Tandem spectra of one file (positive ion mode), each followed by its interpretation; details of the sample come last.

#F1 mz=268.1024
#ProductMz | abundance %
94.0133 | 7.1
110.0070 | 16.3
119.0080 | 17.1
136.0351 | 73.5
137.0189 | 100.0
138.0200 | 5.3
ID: Ion formula C10H14N5O4+; adduct and structure open. This scan alone may not settle the call. Much of the strong signal is not assigned to this ion. RT 65 s.

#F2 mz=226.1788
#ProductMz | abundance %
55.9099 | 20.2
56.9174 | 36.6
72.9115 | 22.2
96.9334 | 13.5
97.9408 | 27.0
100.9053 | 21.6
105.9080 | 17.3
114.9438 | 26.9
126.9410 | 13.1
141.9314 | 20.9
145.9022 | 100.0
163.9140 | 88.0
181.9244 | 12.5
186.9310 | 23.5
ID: Ion formula probably C13H24NO2+. This ion alone may not settle the call. Much of the strong signal is not assigned to this ion. RT 361 s.

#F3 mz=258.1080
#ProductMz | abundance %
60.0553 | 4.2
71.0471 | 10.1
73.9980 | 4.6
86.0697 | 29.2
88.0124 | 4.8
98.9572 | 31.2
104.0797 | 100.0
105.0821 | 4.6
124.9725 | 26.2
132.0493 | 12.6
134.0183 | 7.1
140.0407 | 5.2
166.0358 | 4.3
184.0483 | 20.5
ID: Ion formula C8H21NO6P+; adduct and structure open. This scan alone may not settle the call. Much of the strong signal is not assigned to this ion. RT 39 s.

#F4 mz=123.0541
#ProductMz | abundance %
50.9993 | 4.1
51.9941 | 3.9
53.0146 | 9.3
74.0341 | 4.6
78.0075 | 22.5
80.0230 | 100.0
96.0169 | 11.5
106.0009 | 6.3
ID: Ion formula C6H7N2O+; adduct and structure open. RT 36 s.

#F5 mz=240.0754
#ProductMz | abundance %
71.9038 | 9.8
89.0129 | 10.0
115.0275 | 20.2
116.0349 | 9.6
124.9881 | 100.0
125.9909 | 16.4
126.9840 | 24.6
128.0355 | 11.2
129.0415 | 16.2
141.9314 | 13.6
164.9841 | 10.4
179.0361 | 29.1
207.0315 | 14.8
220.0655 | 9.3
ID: Ion formula probably C12H15ClNO2+. This scan alone may not settle the call. Much of the strong signal is not assigned to this ion. RT 318 s.

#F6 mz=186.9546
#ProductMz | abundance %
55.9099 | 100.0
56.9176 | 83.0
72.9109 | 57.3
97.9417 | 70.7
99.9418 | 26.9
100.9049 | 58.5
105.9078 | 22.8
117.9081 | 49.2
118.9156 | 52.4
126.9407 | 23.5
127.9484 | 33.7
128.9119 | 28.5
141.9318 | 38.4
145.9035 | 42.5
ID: Reads as inorganic or metal-containing ion. (p = 0.80). RT 5 s.

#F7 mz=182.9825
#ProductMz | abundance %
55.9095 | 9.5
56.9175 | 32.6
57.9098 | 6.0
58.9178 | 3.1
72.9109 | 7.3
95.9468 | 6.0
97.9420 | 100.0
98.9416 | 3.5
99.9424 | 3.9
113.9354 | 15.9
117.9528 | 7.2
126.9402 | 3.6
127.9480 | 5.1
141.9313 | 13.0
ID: Reads as inorganic or metal-containing ion. (p = 0.80). RT 16 s.

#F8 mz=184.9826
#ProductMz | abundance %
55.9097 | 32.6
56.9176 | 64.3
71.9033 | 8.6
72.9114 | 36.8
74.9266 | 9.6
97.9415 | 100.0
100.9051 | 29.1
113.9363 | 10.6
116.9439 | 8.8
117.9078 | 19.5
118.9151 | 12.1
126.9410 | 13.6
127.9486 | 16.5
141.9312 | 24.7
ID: Reads as inorganic or metal-containing ion. (p = 0.80). RT 158 s.

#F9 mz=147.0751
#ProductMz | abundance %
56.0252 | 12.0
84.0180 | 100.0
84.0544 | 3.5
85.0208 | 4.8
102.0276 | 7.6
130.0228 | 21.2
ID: Ion formula probably C5H11N2O3+. Much of the strong signal is not assigned to this ion. RT 32 s.

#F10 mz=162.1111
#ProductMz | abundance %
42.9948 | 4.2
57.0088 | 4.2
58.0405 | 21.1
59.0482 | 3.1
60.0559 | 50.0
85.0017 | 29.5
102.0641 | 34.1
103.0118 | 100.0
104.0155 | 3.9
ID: Ion formula probably C7H16NO3+. This scan alone may not settle the call. RT 26 s.

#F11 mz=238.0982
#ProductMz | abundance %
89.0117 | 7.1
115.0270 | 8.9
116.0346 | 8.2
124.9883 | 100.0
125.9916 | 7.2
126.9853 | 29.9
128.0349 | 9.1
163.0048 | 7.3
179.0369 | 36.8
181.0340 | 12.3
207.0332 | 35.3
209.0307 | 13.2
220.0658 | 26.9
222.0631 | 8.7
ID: Ion formula probably C13H17ClNO+. This scan alone may not settle the call. Much of the strong signal is not assigned to this ion. RT 246 s.

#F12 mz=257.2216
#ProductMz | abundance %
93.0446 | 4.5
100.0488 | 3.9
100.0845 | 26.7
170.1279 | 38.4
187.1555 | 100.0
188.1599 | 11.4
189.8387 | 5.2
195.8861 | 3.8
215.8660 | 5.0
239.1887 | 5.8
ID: Ion C14H29N2O2+, likely [M+H]+ of C14H28N2O2; structure open. This scan alone may not settle the call. (p = 0.84). RT 309 s.
Chance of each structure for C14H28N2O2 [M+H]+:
  N-[6-(butanoylamino)hexyl]butanamide, CCCC(=O)NCCCCCCNC(=O)CCC (0.27)
  other (0.73)
Peaks:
  93.0446 C5H5N2+ (C9H24O2 lost)

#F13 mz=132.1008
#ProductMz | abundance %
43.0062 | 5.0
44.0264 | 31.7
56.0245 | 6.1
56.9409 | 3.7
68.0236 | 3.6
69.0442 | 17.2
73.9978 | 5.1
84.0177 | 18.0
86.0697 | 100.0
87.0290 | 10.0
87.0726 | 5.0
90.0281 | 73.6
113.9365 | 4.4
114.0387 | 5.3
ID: Ion formula probably C6H14NO2+. This scan alone may not settle the call. Much of the strong signal is not assigned to this ion. RT 59 s.

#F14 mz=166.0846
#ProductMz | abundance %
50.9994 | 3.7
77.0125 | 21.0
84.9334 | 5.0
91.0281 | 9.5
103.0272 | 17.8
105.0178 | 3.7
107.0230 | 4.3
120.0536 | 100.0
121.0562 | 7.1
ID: Ion formula probably C9H12NO2+. This scan alone may not settle the call. Much of the strong signal is not assigned to this ion. RT 81 s.

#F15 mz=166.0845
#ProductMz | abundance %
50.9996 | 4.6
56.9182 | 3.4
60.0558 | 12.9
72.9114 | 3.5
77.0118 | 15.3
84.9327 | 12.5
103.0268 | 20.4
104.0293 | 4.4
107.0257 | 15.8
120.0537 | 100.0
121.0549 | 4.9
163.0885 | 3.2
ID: Ion formula probably C9H12NO2+. This scan alone may not settle the call. Much of the strong signal is not assigned to this ion. RT 76 s.

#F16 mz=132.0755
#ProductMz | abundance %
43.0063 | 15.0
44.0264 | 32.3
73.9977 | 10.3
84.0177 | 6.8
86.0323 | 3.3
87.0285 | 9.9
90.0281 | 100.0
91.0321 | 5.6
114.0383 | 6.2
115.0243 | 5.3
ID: Ion formula probably C4H10N3O2+. Much of the strong signal is not assigned to this ion. RT 27 s.

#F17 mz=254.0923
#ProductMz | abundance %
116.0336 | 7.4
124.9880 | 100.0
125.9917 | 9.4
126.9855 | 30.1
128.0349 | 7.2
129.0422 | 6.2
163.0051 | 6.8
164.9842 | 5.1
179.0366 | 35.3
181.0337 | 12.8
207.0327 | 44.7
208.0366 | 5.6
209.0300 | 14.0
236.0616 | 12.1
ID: Ion formula C13H17ClNO2+; adduct and structure open. This scan alone may not settle the call. Much of the strong signal is not assigned to this ion. RT 318 s.

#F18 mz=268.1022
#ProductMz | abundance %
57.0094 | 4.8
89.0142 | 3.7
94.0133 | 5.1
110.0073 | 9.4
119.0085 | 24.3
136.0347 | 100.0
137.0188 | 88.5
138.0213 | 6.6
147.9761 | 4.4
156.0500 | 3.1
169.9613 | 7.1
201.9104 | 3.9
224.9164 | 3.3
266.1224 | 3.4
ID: Likely Adenosine, Nc1ncnc2c1ncn2C1OC(CO)C(O)C1O (C10H13N5O4, [M+H]+). This scan alone may not settle the call. (p = 0.78). RT 42 s.
Chance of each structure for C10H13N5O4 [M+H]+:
  Adenosine, Nc1ncnc2c1ncn2C1OC(CO)C(O)C1O (0.78)
  other (0.22)
Peaks:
  94.0133 CH4NO4+ (C9H10N4 lost)
  119.0085 C2H3N2O4+ (C8H11N3 lost)

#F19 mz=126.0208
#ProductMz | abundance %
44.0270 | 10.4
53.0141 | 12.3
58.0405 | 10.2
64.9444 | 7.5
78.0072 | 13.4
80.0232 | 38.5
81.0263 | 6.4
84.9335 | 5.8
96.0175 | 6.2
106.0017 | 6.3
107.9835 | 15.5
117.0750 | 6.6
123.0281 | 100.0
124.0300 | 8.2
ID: Ion formula probably C2H8NO3S+. This scan alone may not settle the call. Much of the strong signal is not assigned to this ion. RT 33 s.

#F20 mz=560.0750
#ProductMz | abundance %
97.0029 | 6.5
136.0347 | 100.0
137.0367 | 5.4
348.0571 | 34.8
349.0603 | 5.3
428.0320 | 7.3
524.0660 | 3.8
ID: [M+H]+ of C15H23N5O14P2: Adenosine 5'-diphosphoribose, Nc1ncnc2c1ncn2C1OC(COP(=O)(O)OP(=O)(O)OCC(O)C(O)C(O)C=O)C(O)C1O, or an isomer much like it. Likely class: Purine nucleotides. This scan alone may not settle the call. (p = 0.93). RT 53 s.
Chance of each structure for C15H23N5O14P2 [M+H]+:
  Adenosine 5'-diphosphoribose, Nc1ncnc2c1ncn2C1OC(COP(=O)(O)OP(=O)(O)OCC2OC(O)C(O)C2O)C(O)C1O (0.12)
  other (0.88)
Peaks:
  97.0029 C3HN2O2+

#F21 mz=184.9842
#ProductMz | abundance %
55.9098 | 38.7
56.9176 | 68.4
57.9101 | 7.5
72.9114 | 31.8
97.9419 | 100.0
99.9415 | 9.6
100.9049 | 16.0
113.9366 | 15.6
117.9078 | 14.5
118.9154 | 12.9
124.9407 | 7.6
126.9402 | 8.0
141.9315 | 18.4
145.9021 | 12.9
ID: Reads as inorganic or metal-containing ion. (p = 0.80). RT 142 s.

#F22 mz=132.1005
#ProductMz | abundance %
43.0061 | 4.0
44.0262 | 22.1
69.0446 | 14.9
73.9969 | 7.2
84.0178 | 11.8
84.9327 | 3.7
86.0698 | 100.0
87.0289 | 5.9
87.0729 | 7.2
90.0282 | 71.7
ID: Ion formula probably C6H14NO2+. This scan alone may not settle the call. Much of the strong signal is not assigned to this ion. RT 61 s.

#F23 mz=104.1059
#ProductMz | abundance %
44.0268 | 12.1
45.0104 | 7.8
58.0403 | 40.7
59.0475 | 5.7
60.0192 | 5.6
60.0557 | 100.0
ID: Ion formula C5H14NO+; adduct and structure open. This scan alone may not settle the call. RT 27 s.

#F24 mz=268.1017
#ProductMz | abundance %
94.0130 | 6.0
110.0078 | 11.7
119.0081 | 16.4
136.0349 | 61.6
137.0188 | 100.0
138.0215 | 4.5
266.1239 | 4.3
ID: Ion formula C10H14N5O4+; adduct and structure open. This scan alone may not settle the call. Much of the strong signal is not assigned to this ion. RT 62 s.

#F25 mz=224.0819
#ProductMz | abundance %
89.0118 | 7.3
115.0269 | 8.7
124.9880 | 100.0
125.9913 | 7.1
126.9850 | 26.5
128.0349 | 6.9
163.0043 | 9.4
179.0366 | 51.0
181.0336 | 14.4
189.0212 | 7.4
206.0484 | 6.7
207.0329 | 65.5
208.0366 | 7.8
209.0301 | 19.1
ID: Ion formula C12H15ClNO+; adduct and structure open. This scan alone may not settle the call. Much of the strong signal is not assigned to this ion. RT 241 s.

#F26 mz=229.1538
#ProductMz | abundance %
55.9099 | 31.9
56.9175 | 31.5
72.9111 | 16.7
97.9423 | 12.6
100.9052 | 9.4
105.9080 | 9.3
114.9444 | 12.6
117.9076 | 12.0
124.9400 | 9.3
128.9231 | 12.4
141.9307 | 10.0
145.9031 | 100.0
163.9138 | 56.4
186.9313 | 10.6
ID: Ion formula probably C11H21N2O3+. This scan alone may not settle the call. Much of the strong signal is not assigned to this ion. RT 191 s.

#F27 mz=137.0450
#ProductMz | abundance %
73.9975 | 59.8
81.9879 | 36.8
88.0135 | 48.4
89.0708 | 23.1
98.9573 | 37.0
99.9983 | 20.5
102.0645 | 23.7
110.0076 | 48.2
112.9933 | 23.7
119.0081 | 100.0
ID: Ion formula probably C5H5N4O+. RT 44 s.

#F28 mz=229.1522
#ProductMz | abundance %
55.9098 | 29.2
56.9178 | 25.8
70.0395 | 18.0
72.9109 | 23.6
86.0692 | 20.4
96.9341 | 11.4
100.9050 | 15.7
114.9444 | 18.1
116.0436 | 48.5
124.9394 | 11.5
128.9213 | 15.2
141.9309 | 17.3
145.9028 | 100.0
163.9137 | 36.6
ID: Ion formula probably C11H21N2O3+. This scan alone may not settle the call. Much of the strong signal is not assigned to this ion. RT 198 s.

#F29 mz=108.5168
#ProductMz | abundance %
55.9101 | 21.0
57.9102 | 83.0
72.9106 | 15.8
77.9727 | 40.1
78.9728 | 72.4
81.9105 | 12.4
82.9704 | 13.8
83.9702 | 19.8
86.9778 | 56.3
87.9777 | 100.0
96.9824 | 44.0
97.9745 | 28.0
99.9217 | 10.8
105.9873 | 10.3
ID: Reads as inorganic or metal-containing ion. (p = 0.80). RT 379 s.

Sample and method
Organism or sample type: Mus musculus
Instrument: impact II
Run details: method: reversed-phase C18, positive mode, Impact II QTOF; material: brown adipose tissue
Project: Analysis of dietary 13C6 isotope tracing through untargeted metabolomics - Reversephasepositive part
Accession: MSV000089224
